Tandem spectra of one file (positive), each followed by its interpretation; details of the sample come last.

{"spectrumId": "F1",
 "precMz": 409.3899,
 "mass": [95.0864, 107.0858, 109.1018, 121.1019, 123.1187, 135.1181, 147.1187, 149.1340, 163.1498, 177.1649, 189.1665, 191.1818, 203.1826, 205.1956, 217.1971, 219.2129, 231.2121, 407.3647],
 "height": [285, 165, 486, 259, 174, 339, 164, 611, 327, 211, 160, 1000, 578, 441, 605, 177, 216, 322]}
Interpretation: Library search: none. Formula: undetermined. Small ions: 149.1340 C11H17+, 135.1181 C10H15+, 121.1019 C9H13+, 109.1018 C8H13+, 107.0858 C8H11+, 95.0864 C7H11+. Elutes at 1181 s.

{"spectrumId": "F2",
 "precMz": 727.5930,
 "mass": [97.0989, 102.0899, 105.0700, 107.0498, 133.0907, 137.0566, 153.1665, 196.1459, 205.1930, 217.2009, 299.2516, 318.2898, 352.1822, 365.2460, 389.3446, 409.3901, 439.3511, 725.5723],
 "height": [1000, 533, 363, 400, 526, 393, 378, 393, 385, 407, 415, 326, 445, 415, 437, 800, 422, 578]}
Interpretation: Tentative composition C46H79O6+. This ion alone may not settle the call. Elutes at 1118 s.

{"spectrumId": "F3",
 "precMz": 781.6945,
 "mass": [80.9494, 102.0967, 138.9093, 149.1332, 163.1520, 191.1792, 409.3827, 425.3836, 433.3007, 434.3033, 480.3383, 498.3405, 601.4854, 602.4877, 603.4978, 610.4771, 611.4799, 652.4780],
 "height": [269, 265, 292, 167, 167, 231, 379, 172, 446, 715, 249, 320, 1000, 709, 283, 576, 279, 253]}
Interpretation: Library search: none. Formula: undetermined. Small ions: 149.1332 C11H17+. Elutes at 1144 s.

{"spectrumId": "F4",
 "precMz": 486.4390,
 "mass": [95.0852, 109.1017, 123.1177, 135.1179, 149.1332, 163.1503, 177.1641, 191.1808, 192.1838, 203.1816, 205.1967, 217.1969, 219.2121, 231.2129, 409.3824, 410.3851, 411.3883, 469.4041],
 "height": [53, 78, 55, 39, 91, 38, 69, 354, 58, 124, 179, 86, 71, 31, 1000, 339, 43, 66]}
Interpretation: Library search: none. Formula: undetermined. Small ions: 149.1332 C11H17+, 123.1177 C9H15+, 109.1017 C8H13+. Elutes at 1147 s.

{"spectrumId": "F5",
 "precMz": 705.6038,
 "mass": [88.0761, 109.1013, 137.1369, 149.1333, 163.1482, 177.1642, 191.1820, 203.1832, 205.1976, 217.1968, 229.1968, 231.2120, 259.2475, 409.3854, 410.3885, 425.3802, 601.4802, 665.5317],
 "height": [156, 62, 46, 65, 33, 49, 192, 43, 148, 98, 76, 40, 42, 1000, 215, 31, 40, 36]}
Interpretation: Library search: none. Formula: undetermined. Small ions: 149.1333 C11H17+, 88.0761 C4H10NO+. Elutes at 1191 s.

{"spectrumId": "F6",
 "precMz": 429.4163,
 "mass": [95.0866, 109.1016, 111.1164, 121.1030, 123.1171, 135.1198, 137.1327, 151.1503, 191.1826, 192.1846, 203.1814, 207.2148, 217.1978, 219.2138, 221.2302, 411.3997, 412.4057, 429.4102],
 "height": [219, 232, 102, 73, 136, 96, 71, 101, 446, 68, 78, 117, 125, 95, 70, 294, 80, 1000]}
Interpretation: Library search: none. Formula: undetermined. Small ions: 137.1327 C10H17+, 123.1171 C9H15+, 111.1164 C8H15+, 109.1016 C8H13+, 95.0866 C7H11+. Elutes at 1124 s.

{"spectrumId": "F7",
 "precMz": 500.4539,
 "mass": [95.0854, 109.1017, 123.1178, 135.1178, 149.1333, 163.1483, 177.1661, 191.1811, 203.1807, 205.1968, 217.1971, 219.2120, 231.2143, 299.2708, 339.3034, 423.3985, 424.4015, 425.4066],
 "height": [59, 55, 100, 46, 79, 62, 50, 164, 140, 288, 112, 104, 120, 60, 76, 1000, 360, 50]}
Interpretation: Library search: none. Formula: undetermined. Small ions: 163.1483 C12H19+, 149.1333 C11H17+, 123.1178 C9H15+, 109.1017 C8H13+. Elutes at 1180 s.

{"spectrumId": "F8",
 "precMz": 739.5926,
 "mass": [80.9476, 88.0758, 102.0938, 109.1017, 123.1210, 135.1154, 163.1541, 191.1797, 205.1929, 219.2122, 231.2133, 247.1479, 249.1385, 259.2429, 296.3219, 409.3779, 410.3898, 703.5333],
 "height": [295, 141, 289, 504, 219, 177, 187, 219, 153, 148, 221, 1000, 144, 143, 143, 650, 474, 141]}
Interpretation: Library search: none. Formula: undetermined. Small ions: 163.1541 C6H19N4O+, 109.1017 C8H13+, 88.0758 C4H10NO+. Elutes at 1140 s.

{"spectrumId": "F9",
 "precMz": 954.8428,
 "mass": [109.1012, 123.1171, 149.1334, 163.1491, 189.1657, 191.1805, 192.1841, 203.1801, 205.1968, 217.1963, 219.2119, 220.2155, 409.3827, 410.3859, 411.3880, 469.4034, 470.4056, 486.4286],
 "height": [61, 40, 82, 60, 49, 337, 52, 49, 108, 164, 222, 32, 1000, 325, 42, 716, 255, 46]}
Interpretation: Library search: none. Formula: undetermined. Small ions: 163.1491 C12H19+, 149.1334 C11H17+. Elutes at 1135 s.

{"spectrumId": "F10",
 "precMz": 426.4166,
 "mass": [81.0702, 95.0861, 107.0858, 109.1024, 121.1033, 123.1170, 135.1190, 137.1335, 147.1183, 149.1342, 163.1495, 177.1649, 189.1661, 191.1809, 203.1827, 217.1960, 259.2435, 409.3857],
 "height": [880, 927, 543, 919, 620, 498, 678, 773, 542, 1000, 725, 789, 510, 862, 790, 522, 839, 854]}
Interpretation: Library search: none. Formula: undetermined. Small ions: 163.1495 C12H19+, 137.1335 C10H17+, 109.1024 C8H13+, 107.0858 C8H11+, 95.0861 C7H11+. Elutes at 1122 s.

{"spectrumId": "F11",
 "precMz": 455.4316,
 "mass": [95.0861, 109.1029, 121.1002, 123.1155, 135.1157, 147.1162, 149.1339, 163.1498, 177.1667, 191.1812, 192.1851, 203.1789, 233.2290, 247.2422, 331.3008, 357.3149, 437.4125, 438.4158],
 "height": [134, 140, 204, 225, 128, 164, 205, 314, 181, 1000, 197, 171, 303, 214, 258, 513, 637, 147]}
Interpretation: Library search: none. Formula: undetermined. Small ions: 149.1339 C11H17+, 109.1029 C8H13+, 95.0861 C7H11+. Elutes at 1128 s.

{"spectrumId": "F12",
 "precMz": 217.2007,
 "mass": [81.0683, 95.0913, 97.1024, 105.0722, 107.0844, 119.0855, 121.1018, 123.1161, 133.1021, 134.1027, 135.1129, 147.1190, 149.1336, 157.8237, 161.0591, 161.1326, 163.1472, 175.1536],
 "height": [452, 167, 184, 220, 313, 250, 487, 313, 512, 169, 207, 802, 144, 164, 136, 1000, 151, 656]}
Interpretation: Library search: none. Formula: undetermined. Losses from the precursor: C3H6 to 175.1536. Elutes at 1135 s.

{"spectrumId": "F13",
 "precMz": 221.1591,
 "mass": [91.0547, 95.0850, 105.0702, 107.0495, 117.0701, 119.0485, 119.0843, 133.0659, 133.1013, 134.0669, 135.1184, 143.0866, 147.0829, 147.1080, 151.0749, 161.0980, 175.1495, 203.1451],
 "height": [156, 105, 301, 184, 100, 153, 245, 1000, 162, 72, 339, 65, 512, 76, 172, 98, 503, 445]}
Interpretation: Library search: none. Formula: undetermined. Elutes at 1120 s.

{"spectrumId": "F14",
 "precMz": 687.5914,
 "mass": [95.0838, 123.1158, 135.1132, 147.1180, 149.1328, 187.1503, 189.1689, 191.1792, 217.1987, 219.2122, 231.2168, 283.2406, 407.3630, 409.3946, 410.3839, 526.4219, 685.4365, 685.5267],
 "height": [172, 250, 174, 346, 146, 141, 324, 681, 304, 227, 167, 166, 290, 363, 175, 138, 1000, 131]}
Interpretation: Tentative composition C44H79O5+. This scan alone may not settle the call. Some main peaks are unassigned, so the spectrum may be mixed. Elutes at 1173 s.

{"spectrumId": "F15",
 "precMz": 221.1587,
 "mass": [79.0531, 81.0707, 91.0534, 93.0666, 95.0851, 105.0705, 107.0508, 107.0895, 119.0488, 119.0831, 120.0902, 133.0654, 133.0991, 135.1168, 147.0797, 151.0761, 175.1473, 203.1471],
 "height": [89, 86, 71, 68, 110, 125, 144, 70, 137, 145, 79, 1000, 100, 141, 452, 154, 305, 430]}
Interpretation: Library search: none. Formula: undetermined. Losses from the precursor: H2O to 203.1471. Elutes at 1152 s.

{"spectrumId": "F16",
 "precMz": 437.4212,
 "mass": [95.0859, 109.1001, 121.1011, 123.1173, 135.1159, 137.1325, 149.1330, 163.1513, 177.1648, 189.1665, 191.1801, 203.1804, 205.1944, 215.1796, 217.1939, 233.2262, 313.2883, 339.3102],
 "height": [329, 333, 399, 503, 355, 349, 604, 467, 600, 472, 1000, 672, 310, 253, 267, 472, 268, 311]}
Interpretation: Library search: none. Formula: undetermined. Small ions: 149.1330 C11H17+, 123.1173 C9H15+, 95.0859 C7H11+. Elutes at 1130 s.

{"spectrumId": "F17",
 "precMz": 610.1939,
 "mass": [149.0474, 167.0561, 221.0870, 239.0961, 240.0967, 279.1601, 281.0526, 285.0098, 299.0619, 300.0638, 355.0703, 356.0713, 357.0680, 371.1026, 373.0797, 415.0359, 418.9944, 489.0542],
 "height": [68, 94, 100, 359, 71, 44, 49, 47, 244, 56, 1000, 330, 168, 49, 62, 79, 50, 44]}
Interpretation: Likely siloxane background ion. (p = 0.95). Elutes at 1137 s.

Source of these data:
Sample origin: Euphorbia amygdaloides
Mass spectrometer: Maxis II q-TOF
Preparation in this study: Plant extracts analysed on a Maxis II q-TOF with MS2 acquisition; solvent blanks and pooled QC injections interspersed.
Run details: material: stem
Data set: Various plant parts
